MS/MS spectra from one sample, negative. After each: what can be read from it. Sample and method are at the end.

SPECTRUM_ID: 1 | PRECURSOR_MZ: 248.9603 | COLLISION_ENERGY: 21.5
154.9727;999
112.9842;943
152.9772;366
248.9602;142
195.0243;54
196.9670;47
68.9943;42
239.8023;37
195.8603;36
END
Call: Reads as inorganic or metal-containing ion. Estimated probability 0.80. Elutes at 1377 s.

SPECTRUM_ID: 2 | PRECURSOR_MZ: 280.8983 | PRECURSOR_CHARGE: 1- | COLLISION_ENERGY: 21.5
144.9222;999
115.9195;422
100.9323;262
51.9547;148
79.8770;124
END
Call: Reads as inorganic or metal-containing ion. Estimated probability 0.80. Elutes at 1374 s.

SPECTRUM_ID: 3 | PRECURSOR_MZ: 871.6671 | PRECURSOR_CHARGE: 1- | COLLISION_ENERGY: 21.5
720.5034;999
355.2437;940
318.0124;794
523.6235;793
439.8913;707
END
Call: Best ion formula, uncertain: C53H91O9-. This scan alone may not settle the call. Some main peaks are unassigned, so the spectrum may be mixed. Elutes at 1388 s.

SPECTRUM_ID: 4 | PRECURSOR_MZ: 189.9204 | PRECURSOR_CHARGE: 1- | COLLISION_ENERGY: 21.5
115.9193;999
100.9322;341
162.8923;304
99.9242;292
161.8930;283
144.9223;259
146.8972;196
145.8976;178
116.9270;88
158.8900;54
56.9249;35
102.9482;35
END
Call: Reads as inorganic or metal-containing ion. Estimated probability 0.80. Elutes at 1375 s.

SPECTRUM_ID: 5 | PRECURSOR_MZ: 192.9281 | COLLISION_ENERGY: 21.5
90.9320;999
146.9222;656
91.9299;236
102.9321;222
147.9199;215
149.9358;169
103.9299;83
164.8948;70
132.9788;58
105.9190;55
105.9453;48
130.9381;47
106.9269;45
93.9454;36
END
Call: Reads as inorganic or metal-containing ion. Estimated probability 0.80. Elutes at 1379 s.

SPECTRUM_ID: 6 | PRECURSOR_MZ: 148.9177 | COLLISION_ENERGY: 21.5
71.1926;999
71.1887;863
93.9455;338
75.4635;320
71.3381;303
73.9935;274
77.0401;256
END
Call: Reads as inorganic or metal-containing ion. This scan alone may not settle the call. Estimated probability 0.78. Elutes at 1380 s.

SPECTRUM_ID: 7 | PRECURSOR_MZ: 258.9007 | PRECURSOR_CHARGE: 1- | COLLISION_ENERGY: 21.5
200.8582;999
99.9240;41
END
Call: Reads as inorganic or metal-containing ion. This scan alone may not settle the call. Estimated probability 0.78. Elutes at 1377 s.

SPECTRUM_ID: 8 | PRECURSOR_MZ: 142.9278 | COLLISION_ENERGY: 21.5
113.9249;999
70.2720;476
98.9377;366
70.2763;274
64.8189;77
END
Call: Reads as inorganic or metal-containing ion. This scan alone may not settle the call. Estimated probability 0.78. Elutes at 1377 s.

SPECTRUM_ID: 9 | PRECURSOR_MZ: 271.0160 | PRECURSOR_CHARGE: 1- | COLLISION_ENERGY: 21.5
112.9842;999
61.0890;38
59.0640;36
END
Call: Reads as inorganic or metal-containing ion. This scan alone may not settle the call. Estimated probability 0.78. Elutes at 1379 s.

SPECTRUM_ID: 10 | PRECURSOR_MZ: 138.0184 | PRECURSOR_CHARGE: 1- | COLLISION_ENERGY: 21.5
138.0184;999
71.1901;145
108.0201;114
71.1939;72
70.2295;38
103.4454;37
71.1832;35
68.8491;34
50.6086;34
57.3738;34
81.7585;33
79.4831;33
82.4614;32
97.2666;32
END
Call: Reads as inorganic or metal-containing ion. This scan alone may not settle the call. Estimated probability 0.78. Elutes at 1379 s.

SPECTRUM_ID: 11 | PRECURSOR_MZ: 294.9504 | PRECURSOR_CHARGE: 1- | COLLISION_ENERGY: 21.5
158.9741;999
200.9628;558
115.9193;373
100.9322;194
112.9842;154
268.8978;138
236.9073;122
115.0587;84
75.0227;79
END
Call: Reads as inorganic or metal-containing ion. Estimated probability 0.80. Elutes at 1380 s.

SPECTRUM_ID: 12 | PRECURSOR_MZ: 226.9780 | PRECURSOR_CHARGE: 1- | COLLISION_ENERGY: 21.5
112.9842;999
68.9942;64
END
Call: Reads as inorganic or metal-containing ion. This scan alone may not settle the call. Estimated probability 0.78. Elutes at 1375 s.

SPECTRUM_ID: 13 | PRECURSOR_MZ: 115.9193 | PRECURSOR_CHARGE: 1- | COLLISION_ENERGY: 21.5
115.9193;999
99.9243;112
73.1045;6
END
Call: Reads as inorganic or metal-containing ion. This scan alone may not settle the call. Estimated probability 0.78. Elutes at 1383 s.

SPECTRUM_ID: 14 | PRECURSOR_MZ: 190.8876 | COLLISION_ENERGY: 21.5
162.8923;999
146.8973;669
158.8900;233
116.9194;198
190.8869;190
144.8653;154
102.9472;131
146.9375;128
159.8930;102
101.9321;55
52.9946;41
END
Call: Reads as inorganic or metal-containing ion. Estimated probability 0.80. The spectrum may be mixed. Elutes at 1373 s.

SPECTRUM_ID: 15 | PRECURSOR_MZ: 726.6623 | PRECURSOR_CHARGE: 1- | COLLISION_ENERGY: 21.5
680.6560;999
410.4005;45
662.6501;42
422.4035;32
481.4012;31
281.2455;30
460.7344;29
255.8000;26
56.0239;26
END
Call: Mass differences fit CH2O2 to 680.6560. Composition C44H88NO6-; not identified further. This scan alone may not settle the call. Estimated probability 0.94. Elutes at 1395 s.

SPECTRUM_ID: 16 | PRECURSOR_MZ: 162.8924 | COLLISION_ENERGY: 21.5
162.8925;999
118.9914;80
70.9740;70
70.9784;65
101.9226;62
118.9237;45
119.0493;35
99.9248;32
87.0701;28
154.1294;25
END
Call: Reads as inorganic or metal-containing ion. This scan alone may not settle the call. Estimated probability 0.78. Elutes at 1374 s.

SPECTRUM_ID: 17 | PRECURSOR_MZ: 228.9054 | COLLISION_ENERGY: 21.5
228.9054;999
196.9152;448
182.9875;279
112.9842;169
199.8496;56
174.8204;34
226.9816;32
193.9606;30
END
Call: Reads as inorganic or metal-containing ion. Estimated probability 0.80. Elutes at 1378 s.

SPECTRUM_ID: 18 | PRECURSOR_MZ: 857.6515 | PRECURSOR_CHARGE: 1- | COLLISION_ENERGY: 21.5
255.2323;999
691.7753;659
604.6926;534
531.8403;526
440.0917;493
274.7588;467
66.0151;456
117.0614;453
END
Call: Best ion formula, uncertain: C52H89O9-. Some main peaks are unassigned, so the spectrum may be mixed. Elutes at 1393 s.

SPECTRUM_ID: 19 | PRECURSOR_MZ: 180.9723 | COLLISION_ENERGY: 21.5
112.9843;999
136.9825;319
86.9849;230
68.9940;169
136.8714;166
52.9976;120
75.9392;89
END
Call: Reads as inorganic or metal-containing ion. Estimated probability 0.80. Elutes at 1378 s.

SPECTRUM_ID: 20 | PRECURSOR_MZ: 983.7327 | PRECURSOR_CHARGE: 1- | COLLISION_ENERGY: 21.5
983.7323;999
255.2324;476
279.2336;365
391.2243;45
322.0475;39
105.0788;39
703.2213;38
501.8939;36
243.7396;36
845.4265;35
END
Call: C56H104O11P-; most likely C56H105O11P as [M-H]-. No structure assigned. Estimated probability 0.98. Elutes at 1392 s.
Possible structures for C56H105O11P [M-H]- (probability): 0.11 CCCCCC=CCC=CCCCCCCCC(=O)OC(COC(=O)CCCCCCCCCCCCCCC)COP(=O)(O)OCC(CO)OC(=O)CCCCCCCCCCCCCCC; 0.09 CCCCCC=CCC=CCCCCCCCC(=O)OCC(COP(=O)(O)OCC(CO)OC(=O)CCCCCCCCCCCCCCC)OC(=O)CCCCCCCCCCCCCCC; 0.07 CCCCCC=CCC=CCCCCCCCC(=O)OC(COC(=O)CCCCCCCCCCCCCCC)COP(=O)(O)OCC(O)COC(=O)CCCCCCCCCCCCCCC (in silico); 0.03 CCCCCC=CCC=CCCCCCCCC(=O)OC(COC(=O)CCCCCCCCCCCCC)COP(=O)(O)OCC(CO)OC(=O)CCCCCCCCCCCCCCCCC; 0.70 not listed

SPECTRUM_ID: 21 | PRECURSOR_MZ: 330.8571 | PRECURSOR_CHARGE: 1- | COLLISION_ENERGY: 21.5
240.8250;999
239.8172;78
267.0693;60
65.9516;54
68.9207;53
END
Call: Reads as inorganic or metal-containing ion. Estimated probability 0.65. Elutes at 1373 s.

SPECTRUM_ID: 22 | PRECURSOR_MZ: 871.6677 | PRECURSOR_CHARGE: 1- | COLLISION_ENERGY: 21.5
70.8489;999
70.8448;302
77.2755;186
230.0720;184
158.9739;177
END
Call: Best ion formula, uncertain: C53H91O9-. This scan alone may not settle the call. Some main peaks are unassigned, so the spectrum may be mixed. Elutes at 1378 s.

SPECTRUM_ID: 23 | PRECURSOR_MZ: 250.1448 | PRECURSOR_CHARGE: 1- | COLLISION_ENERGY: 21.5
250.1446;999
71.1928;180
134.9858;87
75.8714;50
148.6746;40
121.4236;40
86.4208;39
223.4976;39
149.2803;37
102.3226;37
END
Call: Reads as inorganic or metal-containing ion. This scan alone may not settle the call. Estimated probability 0.78. Elutes at 1386 s.

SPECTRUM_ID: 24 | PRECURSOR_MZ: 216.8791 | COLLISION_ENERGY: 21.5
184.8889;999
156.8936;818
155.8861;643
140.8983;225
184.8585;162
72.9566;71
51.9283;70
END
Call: Reads as inorganic or metal-containing ion. Estimated probability 0.80. Elutes at 1399 s.

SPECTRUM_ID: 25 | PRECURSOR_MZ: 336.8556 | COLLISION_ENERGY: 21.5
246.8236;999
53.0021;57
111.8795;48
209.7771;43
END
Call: Reads as inorganic or metal-containing ion. Estimated probability 0.65. Elutes at 1398 s.

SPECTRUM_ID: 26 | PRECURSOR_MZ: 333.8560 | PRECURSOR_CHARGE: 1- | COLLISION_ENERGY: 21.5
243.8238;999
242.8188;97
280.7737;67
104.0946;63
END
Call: Reads as inorganic or metal-containing ion. Estimated probability 0.65. Elutes at 1376 s.

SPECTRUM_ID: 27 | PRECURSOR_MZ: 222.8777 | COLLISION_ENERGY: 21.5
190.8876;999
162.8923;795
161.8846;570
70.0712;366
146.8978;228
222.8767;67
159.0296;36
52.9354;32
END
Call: Reads as inorganic or metal-containing ion. Estimated probability 0.80. Elutes at 1377 s.

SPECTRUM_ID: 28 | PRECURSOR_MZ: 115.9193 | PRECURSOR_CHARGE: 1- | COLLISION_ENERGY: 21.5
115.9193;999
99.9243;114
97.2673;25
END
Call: Reads as inorganic or metal-containing ion. This scan alone may not settle the call. Estimated probability 0.78. Elutes at 1393 s.

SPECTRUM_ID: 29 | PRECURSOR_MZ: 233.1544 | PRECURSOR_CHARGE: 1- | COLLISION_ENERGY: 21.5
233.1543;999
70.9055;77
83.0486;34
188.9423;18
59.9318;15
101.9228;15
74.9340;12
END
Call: Reads as inorganic or metal-containing ion. This scan alone may not settle the call. Estimated probability 0.78. Elutes at 1384 s.

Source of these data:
Sample origin: Solanum lycopersicum
MS platform: Thermo Q Exactive Plus Orbitrap
Study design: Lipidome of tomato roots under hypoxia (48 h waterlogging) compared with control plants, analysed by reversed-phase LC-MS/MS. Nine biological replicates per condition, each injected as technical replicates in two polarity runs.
Run details: method: C30 reversed phase, negative mode; strain: Moneymaker; extract: isopropanol/chloroform/methanol lipid extraction; material: roots; treatment: hypoxia (48 h waterlogging)
Dataset: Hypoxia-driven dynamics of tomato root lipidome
